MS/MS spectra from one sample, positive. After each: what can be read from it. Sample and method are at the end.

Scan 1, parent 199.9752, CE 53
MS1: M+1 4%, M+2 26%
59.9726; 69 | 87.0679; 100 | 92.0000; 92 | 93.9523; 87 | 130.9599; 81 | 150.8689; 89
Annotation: Likely inorganic or metal-containing ion. Confidence 0.65. It comes off at 1571 s.

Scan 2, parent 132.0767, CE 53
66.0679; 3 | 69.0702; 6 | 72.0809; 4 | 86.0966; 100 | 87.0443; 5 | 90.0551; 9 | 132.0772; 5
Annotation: The ion is C4H10N3O2+. Some main peaks are unassigned, so the spectrum may be mixed. The spectrum may be mixed. It comes off at 1661 s.

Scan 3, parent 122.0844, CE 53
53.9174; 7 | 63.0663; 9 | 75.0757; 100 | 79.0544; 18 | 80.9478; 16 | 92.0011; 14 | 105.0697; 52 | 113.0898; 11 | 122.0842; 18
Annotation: Fragments with one fitting formula: 79.0544 C6H7+. The spectrum may be mixed. It comes off at 1632 s.

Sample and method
Species: Mus musculus
Acquired on: Thermo Q Exactive Orbitrap
Time: 4 h after injection
Treatment: vehicle (saline)
Material: duodenum intestinal content
This injection: sample source: Intestinal content; chromatography: HILIC; Merck SeQuant ZIC-HILIC (150 x 2.1 mm, 5 µm); treatment group: Vehicle
Data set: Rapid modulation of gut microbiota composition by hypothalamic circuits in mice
